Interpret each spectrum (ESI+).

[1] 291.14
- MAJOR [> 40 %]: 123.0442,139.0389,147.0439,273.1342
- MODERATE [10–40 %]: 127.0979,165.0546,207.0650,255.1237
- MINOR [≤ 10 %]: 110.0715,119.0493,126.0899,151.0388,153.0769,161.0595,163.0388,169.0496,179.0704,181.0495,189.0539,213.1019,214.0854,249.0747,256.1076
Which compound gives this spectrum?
Fragments with one fitting formula: 127.0979 C5H11N4+, 123.0442 C7H7O2+, 110.0715 C5H8N3+. It comes off at 42 s.

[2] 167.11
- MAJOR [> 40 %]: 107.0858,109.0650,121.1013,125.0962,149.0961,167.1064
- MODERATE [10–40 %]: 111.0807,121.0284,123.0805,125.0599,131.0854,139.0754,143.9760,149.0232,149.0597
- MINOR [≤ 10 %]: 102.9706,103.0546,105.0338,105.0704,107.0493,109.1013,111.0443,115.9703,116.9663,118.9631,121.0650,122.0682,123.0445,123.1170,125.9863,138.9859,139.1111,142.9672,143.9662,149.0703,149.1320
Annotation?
Not annotated. It comes off at 42 s.

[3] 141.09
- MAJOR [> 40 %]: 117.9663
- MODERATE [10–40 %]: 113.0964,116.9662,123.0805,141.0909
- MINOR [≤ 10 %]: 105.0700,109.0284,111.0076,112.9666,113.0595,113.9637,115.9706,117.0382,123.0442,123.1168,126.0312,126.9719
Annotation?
Fragments with one fitting formula: 123.0805 C8H11O+, 113.0964 C7H13O+. It comes off at 42 s.

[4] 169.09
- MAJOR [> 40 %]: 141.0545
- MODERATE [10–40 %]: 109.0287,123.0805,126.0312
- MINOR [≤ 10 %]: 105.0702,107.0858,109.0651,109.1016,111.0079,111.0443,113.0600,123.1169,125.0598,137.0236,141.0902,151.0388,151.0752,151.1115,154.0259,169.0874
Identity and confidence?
Not annotated. It comes off at 43 s.

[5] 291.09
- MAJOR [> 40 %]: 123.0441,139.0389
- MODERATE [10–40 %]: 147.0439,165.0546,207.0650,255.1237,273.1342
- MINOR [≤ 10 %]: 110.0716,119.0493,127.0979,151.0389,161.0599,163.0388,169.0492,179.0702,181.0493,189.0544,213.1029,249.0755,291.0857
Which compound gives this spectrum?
Fragments with one fitting formula: 139.0389 C7H7O3+, 127.0979 C5H11N4+, 123.0441 C7H7O2+. It comes off at 43 s.

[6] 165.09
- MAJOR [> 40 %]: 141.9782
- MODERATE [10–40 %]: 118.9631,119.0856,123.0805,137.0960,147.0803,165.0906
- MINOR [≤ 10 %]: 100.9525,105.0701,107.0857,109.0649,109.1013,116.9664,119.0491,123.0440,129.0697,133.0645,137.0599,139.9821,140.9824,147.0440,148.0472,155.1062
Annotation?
Fragments with one fitting formula: 137.0960 C9H13O+, 123.0805 C8H11O+, 119.0856 C9H11+, 109.1013 C8H13+. It comes off at 43 s.

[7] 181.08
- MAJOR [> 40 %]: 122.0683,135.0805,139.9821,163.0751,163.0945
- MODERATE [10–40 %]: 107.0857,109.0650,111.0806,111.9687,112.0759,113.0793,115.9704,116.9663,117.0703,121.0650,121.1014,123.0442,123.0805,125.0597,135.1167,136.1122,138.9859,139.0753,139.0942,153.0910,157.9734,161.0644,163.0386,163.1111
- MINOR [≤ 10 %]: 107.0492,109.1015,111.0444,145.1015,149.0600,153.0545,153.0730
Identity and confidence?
Fragments with one fitting formula: 121.1014 C9H13+, 117.0703 C9H9+, 107.0857 C8H11+. It comes off at 44 s.

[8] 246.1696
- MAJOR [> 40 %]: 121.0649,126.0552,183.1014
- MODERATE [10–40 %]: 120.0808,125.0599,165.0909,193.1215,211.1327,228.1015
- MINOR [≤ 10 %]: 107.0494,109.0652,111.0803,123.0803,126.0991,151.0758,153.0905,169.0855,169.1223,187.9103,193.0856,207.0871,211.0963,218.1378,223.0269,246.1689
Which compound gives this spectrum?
Fragments with one fitting formula: 169.1223 C10H17O2+. It comes off at 44 s.

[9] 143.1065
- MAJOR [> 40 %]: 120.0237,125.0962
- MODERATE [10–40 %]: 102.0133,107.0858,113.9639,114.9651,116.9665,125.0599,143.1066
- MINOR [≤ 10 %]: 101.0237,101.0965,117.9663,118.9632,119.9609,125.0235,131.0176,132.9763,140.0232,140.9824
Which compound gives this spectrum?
Fragments with one fitting formula: 125.0962 C8H13O+. It comes off at 44 s.

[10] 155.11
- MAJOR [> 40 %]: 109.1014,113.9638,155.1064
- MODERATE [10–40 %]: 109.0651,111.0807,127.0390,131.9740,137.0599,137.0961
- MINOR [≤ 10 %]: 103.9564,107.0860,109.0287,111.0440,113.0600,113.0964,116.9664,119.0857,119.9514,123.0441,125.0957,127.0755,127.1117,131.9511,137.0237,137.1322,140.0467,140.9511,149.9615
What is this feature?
Not annotated. It comes off at 44 s.

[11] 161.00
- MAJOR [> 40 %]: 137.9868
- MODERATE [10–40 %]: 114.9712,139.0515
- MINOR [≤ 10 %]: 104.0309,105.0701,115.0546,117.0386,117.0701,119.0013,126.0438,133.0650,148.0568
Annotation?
Reads as inorganic or metal-containing ion. This scan alone may not settle the call. It comes off at 45 s.

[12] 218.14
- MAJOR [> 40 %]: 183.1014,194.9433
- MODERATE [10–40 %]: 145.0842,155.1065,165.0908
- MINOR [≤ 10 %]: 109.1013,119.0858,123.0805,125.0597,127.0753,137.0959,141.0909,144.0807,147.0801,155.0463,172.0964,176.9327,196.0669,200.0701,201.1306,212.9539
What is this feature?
Fragments with one fitting formula: 155.1065 C9H15O2+, 144.0807 C10H10N+, 127.0753 C7H11O2+. It comes off at 45 s.

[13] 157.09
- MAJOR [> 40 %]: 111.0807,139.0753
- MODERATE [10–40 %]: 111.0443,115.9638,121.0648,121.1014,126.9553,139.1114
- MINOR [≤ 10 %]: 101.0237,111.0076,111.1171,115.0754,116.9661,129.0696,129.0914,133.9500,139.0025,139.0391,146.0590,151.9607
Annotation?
Fragments with one fitting formula: 129.0696 C10H9+. It comes off at 45 s.

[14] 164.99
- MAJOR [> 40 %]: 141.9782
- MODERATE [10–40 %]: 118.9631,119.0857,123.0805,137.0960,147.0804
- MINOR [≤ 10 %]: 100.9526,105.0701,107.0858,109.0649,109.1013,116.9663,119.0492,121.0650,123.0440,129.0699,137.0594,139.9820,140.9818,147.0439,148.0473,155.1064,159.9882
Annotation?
No confident match or formula. It comes off at 46 s.

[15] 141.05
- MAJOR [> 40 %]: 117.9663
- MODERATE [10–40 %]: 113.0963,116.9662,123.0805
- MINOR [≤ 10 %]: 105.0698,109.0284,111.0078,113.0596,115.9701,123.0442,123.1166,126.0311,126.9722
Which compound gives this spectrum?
Not annotated. It comes off at 46 s.

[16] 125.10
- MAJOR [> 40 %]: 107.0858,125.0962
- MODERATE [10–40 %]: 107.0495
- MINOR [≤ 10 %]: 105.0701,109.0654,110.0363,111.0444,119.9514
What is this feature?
No annotation. It comes off at 47 s.

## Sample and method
Organisms in the study include: Homo sapiens, Felis catus
Acquired on: qExactive
Study design: Swab samples from skin, mouth, stool, fermented foods and household surfaces were collected from people who ferment foods at home, to study the chemical ecology of home food fermentation. Samples were analysed by untargeted LC-MS/MS within 48 hours of collection.
Method: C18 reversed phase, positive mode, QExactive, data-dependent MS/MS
Extract: 70% methanol swab extract
Project: Fermentation Festival Samples GNPS
MassIVE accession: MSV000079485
